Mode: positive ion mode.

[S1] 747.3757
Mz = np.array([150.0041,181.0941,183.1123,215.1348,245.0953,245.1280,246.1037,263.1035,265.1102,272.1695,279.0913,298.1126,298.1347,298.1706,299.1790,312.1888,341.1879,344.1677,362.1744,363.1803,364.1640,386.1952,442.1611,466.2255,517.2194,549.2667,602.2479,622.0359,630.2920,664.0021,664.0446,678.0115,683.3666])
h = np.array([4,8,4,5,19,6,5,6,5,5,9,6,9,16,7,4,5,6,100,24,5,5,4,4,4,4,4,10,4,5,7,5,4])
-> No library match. No formula scored well. RT 2.6 min.

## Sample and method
Source given for the study: animalia
Mass spectrometer: maXis
Preparation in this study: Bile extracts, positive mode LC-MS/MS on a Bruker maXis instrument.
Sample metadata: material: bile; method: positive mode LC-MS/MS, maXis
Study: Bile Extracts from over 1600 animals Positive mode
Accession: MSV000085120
